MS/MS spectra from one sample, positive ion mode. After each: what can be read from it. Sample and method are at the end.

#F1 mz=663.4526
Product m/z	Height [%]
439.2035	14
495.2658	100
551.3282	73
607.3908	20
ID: Tentatively Tris(2,4-di-tert-butylphenyl)phosphate, CC(C)(C)c1ccc(OP(=O)(Oc2ccc(C(C)(C)C)cc2C(C)(C)C)Oc2ccc(C(C)(C)C)cc2C(C)(C)C)c(C(C)(C)C)c1 (C42H63O4P, [M+H]+). Class: Organic phosphoric acids and derivatives. Estimated probability 0.54. Retention time: 5225 s.
Peak assignments: 439.2035 = C26H32O4P+; 495.2658 = C30H40O4P+; 551.3282 = C34H48O4P+; 607.3908 = C38H56O4P+ loss of C4H8
Structure candidates for C42H63O4P [M+H]+, most likely first: Tris(2,4-di-tert-butylphenyl)phosphate, CC(C)(C)c1ccc(OP(=O)(Oc2ccc(C(C)(C)C)cc2C(C)(C)C)Oc2ccc(C(C)(C)C)cc2C(C)(C)C)c(C(C)(C)C)c1, p=0.54; tris(3,5-ditert-butylphenyl) phosphate, CC(C)(C)c1cc(OP(=O)(Oc2cc(C(C)(C)C)cc(C(C)(C)C)c2)Oc2cc(C(C)(C)C)cc(C(C)(C)C)c2)cc(C(C)(C)C)c1, p=0.04; not listed, p=0.42

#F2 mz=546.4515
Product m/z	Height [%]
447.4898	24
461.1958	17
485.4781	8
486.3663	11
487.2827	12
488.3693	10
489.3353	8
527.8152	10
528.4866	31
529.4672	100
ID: Ion formula probably C34H60NO4+. A better scan would help confirm this. Much of the strong signal is not assigned to this ion. Retention time: 5221 s.

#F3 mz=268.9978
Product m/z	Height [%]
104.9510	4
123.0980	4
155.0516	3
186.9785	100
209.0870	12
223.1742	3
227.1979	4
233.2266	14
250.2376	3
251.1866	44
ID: Likely salt cluster ion: C6H9O6Na4+. A better scan would help confirm this. Estimated probability 0.95. Retention time: 5219 s.

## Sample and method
Organism or sample type: Homo sapiens
Acquired on: LTQ Orbitrap Velos
Preparation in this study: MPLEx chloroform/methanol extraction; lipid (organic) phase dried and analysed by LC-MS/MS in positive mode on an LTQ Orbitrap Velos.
Run details: treatment: mock infection; time: 0 hours; material: Calu-3 2B4 cells; method: lipidomics, positive mode
Dataset: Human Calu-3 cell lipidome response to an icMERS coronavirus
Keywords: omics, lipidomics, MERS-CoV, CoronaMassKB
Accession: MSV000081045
